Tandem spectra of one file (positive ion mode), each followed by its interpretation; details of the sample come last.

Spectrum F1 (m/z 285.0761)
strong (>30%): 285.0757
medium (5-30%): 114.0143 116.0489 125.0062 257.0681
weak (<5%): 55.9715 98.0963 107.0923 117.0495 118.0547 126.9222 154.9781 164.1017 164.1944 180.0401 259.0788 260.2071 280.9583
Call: Small ions: 98.0963 C6H12N+. No confident formula. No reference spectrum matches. tR 663 s.

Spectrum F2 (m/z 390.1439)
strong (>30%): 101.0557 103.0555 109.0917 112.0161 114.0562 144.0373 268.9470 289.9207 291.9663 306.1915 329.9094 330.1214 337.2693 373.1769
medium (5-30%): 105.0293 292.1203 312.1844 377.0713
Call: Mass differences fit C2H4O2 to 330.1214. Small ions: 114.0562 C5H8NO2+. No confident formula. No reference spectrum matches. tR 664 s.

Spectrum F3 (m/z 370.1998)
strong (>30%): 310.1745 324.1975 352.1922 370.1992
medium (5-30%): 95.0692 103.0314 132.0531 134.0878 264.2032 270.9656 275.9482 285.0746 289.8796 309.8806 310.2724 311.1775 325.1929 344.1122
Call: Tentative composition C22H28NO4+. Much of the strong signal is not assigned to this ion. tR 667 s.

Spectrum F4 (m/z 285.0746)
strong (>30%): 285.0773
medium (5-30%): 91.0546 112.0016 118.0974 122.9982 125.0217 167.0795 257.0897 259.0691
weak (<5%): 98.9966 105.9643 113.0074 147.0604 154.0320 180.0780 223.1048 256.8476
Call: Small ions: 112.0016 C4H2NO3+, 91.0546 C7H7+. No confident formula. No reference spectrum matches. tR 670 s.

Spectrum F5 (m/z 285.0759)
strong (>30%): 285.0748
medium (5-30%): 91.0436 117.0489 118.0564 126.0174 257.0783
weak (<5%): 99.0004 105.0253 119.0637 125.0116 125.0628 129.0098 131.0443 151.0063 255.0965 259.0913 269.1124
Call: No confident formula. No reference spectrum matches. tR 676 s.

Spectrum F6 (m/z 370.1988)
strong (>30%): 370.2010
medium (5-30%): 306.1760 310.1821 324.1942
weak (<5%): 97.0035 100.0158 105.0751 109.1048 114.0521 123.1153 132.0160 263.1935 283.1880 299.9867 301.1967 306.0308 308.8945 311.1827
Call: Tentative composition C22H28NO4+. tR 686 s.

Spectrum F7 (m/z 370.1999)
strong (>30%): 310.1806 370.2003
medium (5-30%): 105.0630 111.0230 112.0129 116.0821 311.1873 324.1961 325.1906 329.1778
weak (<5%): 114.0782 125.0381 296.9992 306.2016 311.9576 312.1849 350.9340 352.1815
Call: Tentative composition C22H28NO4+. Estimated probability 0.59. tR 690 s.
Peak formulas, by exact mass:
  m/z 370.2003 C22H28NO4+ (precursor)
  m/z 324.1961 C21H26NO2+ (loss of CH2O2)
  m/z 310.1806 C20H24NO2+ (loss of C2H4O2)

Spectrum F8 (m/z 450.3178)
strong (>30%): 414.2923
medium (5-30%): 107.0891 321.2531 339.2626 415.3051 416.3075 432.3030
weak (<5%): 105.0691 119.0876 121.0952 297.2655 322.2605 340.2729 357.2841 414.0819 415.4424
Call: The ion is C26H44NO5+. This scan alone may not settle the call. tR 696 s.

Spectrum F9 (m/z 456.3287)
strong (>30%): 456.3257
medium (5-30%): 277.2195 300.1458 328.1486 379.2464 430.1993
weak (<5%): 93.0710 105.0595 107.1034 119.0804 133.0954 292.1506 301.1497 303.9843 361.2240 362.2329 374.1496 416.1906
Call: Small ions: 133.0954 C5H13N2O2+, 93.0710 C7H9+. No confident formula. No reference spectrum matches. tR 700 s.

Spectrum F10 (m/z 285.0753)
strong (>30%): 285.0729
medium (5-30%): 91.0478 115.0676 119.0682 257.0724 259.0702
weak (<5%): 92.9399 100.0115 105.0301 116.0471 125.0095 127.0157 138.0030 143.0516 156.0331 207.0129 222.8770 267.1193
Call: Mass differences fit C5H7NO3 to 156.0331. Small ions: 119.0682 C5H11O3+. No confident formula. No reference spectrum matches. tR 711 s.

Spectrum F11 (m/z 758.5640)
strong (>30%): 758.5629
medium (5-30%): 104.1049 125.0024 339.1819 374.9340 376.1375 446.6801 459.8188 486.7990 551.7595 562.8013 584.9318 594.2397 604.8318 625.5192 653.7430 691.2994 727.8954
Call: Tentative composition C42H81NO8P+. tR 731 s.

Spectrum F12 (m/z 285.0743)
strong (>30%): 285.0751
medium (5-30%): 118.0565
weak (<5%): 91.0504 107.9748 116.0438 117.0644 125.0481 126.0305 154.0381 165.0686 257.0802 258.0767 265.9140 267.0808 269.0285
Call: Mass differences fit CO to 257.0802. Small ions: 117.0644 C4H9N2O2+. No confident formula. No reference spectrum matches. tR 733 s.

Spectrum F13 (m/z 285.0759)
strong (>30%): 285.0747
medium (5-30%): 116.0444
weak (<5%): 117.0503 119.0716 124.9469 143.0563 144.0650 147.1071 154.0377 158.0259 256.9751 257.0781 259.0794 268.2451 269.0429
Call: No confident formula. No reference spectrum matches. tR 735 s.

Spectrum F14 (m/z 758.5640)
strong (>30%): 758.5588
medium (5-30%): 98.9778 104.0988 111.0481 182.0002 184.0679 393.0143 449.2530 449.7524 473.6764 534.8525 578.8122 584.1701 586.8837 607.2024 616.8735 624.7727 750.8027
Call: Tentative composition C42H81NO8P+. tR 738 s.

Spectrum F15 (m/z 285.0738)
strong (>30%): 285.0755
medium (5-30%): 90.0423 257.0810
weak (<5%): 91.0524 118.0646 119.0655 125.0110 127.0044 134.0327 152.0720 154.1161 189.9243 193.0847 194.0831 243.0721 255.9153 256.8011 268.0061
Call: Mass differences fit CO to 257.0810. Candidate ion formulas, none certain: C10H14N4O4P+ (score 0.09, explains 67%). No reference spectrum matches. tR 752 s.

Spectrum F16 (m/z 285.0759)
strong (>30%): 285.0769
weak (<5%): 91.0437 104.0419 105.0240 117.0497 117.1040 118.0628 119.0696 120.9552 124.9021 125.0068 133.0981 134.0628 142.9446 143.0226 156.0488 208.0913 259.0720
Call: Tentative composition C16H14ClN2O+. This scan alone may not settle the call. tR 760 s.

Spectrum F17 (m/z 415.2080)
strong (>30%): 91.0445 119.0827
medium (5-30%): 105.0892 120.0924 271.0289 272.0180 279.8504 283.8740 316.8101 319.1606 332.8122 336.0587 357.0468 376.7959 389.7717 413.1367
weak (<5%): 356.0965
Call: Tentative composition C22H32NaO6+. Much of the strong signal is not assigned to this ion. tR 767 s.

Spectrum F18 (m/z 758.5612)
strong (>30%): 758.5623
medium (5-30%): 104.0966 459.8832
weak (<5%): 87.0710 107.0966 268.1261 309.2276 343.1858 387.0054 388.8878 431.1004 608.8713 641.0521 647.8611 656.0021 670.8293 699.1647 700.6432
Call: Tentative composition C42H81NO8P+. This scan alone may not settle the call. tR 776 s.

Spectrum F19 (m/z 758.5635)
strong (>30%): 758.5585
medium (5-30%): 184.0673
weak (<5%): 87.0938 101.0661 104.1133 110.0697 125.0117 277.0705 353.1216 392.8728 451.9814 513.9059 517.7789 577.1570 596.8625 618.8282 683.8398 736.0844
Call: Tentative composition C42H81NO8P+. tR 781 s.

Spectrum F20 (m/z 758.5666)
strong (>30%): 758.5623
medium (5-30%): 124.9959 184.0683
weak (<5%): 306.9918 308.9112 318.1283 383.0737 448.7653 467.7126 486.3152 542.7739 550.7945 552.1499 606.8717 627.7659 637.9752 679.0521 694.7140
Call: Tentative composition C42H81NO8P+. tR 783 s.

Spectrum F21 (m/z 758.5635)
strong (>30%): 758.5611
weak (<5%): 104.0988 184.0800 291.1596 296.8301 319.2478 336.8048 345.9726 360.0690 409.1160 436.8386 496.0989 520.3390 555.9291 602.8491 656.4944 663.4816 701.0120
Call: Tentative composition C42H81NO8P+. This scan alone may not settle the call. tR 787 s.

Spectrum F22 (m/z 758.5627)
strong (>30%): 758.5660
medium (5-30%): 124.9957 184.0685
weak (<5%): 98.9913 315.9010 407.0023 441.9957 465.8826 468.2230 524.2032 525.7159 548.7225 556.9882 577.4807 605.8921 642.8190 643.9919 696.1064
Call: Tentative composition C42H81NO8P+. tR 788 s.

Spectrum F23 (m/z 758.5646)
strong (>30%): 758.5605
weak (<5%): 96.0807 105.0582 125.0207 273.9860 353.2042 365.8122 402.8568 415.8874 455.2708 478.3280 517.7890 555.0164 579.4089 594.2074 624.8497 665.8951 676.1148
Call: Tentative composition C42H81NO8P+. tR 790 s.

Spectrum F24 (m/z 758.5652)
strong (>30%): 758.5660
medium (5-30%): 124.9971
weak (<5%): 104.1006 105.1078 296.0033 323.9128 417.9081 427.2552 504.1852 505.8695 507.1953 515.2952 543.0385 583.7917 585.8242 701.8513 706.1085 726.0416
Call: Tentative composition C42H81NO8P+. tR 791 s.

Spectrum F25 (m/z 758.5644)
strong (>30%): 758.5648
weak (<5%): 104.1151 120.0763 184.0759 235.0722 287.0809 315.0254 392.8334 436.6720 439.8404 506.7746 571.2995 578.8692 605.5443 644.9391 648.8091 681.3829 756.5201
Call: Tentative composition C42H81NO8P+. tR 792 s.

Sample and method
Organism or sample type: Homo sapiens
MS platform: micrOTOF-Q II
Sample: material: blood; clinical group: COVID-19 (SARS-CoV-2), hospitalized; method: reverse phase C18, ESI positive, micrOTOF-Q II; extract: acetonitrile-methanol (1:1)
Data set: Randomized clinical trial for the treatment of moderate to severe cases of the disease caused by the new coronavirus-2019 with chloroquine and placebo versus chloroquine and colchicine
Tags: SARS-CoV-2, Covid-19, chloroquine, colchicine, CoronaMassKB
Repository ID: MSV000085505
